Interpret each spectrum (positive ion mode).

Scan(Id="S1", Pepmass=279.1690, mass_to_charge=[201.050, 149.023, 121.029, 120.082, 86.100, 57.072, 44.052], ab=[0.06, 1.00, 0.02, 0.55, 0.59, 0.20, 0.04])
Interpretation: Ion formula probably C15H23N2O3+. This spectrum alone may not be enough to confirm it. Retention time: 2.7 min.
Ranked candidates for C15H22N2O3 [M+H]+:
  H-Leu-Phe-OH, CC(C)CC(N)C(=O)NC(Cc1ccccc1)C(=O)O (0.38)
  none of these (0.62)
Peak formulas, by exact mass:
  m/z 149.023 C8H5O3+
  m/z 120.082 C8H10N+

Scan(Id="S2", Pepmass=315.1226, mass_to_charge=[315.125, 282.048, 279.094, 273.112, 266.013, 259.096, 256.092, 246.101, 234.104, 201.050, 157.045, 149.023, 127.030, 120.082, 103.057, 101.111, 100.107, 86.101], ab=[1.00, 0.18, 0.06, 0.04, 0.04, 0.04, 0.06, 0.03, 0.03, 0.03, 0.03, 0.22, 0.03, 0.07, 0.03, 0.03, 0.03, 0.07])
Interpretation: Small ions: 120.082 C8H10N+. Possible markers: 120.082 (phenylalanine immonium). Formula: undetermined. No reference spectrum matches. Retention time: 2.7 min.

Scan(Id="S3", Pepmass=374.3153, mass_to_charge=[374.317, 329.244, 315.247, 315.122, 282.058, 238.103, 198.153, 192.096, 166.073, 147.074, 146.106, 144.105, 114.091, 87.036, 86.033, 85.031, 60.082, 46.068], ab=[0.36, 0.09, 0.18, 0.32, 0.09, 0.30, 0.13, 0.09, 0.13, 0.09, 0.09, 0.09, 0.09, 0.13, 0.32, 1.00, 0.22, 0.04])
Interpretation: Ion formula probably C21H42NO4+. The selected precursor is its M+2 isotope peak. Retention time: 2.7 min.

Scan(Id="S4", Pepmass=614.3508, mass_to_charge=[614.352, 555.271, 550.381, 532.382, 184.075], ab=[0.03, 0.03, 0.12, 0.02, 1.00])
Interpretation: A weak lead: LPC 22:2 or its isomer PC O-22:2, C30H58NO7P, [M+K]+. Another ion of the same compound would help confirm this. Retention time: 2.7 min.

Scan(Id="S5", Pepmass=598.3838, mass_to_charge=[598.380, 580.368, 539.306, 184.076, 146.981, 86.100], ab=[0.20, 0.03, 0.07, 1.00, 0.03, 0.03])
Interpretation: Ion formula probably C30H58NNaO7P+. Another ion of the same compound would help confirm this. Retention time: 2.7 min.

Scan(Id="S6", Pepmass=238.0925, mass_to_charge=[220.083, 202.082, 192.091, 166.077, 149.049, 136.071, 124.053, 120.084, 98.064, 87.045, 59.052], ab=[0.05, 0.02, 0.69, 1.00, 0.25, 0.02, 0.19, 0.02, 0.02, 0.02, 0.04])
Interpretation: Likely formula C9H11N5O3 ([M+H]+, ion C9H12N5O3+). Retention time: 2.7 min.
Peak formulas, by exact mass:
  m/z 220.083 C9H10N5O2+ (loss of H2O)
  m/z 192.091 C8H10N5O+ (loss of CH2O2)

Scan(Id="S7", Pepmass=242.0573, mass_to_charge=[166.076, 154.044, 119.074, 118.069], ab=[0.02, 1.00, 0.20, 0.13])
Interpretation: Formula candidates: C9H12N3O3S+ (84% of fragment height). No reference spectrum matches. Retention time: 2.7 min.

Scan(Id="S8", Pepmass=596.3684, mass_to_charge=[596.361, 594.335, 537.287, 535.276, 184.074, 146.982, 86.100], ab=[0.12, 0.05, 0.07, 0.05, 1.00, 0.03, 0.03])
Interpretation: A weak lead: LPC 24:6, C32H54NO7P, [M+H]+. Retention time: 2.7 min.
Peak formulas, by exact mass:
  m/z 184.074 C5H15NO4P+

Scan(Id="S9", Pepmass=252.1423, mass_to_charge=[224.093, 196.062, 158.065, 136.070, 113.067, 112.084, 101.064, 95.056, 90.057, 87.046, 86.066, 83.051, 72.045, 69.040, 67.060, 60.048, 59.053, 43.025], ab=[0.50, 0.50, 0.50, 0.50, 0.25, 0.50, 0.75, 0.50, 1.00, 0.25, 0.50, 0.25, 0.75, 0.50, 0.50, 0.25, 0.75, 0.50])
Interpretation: Small ions: 83.051 C5H7O+, 72.045 C3H6NO+. Formula: undetermined. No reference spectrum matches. Retention time: 2.7 min.

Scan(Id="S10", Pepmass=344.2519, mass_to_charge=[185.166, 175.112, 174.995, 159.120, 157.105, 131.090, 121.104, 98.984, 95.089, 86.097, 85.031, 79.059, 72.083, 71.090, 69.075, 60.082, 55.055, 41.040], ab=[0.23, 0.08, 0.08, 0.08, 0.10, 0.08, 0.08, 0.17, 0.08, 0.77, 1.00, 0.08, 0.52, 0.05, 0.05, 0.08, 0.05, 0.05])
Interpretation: Ion formula probably C17H34N3O4+. Retention time: 2.7 min.
Ranked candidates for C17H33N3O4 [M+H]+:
  Ile-Val-Ile, CCC(C)C(N)C(=O)NC(C(=O)NC(C(=O)O)C(C)CC)C(C)C (0.21)
  Ile-Val-Leu, CCC(C)C(N)C(=O)NC(C(=O)NC(CC(C)C)C(=O)O)C(C)C (0.12)
  Val-Ile-Leu, CCC(C)C(NC(=O)C(N)C(C)C)C(=O)NC(CC(C)C)C(=O)O (0.03)
  Leu-Val-Ile, CCC(C)C(NC(=O)C(NC(=O)C(N)CC(C)C)C(C)C)C(=O)O (0.03)
  none of these (0.61)
Peak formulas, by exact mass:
  m/z 185.166 C10H21N2O+
  m/z 175.112 C12H15O+
  m/z 121.104 C9H13+
  m/z 86.097 C5H12N+
  m/z 72.083 C4H10N+
  m/z 60.082 C3H10N+
  m/z 55.055 C4H7+
  m/z 41.040 C3H5+

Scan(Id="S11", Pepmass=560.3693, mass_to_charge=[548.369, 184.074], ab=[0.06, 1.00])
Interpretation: Ion formula probably C29H55NO7P+. Class: Glycerophospholipids. Retention time: 2.7 min.
Peak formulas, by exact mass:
  m/z 184.074 C5H15NO4P+

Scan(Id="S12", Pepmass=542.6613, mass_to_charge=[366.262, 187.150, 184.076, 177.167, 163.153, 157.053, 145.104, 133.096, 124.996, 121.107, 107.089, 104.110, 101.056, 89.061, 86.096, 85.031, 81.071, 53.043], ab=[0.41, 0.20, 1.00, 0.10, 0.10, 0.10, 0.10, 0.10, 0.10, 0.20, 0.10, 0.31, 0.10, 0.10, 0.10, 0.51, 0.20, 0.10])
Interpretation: Small ions: 89.061 C4H9O2+, 86.096 C5H12N+, 81.071 C6H9+. Formula: undetermined. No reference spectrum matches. Retention time: 2.7 min.

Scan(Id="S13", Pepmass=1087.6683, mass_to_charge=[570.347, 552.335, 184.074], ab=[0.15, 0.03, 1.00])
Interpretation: Likely the lipid LPC 20:4 (C28H50NO7P, [2M+H]+). Another ion of the same compound would help confirm this. Retention time: 2.7 min.
Peak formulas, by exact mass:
  m/z 184.074 C5H15NO4P+

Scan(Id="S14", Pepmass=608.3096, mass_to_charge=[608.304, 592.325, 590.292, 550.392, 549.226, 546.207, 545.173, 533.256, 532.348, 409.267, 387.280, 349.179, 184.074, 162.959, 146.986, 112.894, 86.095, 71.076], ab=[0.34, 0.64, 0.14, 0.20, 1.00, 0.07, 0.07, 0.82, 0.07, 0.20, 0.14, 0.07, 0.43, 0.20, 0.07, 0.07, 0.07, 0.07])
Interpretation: Ion formula C30H52KNO7P+; adduct and structure open. Another ion of the same compound would help confirm this. Retention time: 2.7 min.

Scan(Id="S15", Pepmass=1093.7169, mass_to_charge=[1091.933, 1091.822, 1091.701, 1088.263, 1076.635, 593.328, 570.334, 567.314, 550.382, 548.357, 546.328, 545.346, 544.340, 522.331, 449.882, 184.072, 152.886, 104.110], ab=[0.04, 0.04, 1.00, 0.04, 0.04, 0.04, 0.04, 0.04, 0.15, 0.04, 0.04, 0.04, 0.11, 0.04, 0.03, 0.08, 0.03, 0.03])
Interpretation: Ion formula C54H108N2NaO14P2+; adduct and structure open. Another ion of the same compound would help confirm this. Retention time: 2.7 min.

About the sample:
Organism: Haliotis discus hannai
Instrument: ABI Sciex 5600 TripleTOF
This injection: material: hepatopancreas; acclimation: 30 °C for 62 days; treatment: 31 °C acute heat for 3 hours; method: positive ion mode, HILIC; chromatography: HILIC; Acquity UPLC BEH Amide (100 x 2.1mm, 1.7µm); heat exposure: group H exposure to 31°C for 3hours
Dataset: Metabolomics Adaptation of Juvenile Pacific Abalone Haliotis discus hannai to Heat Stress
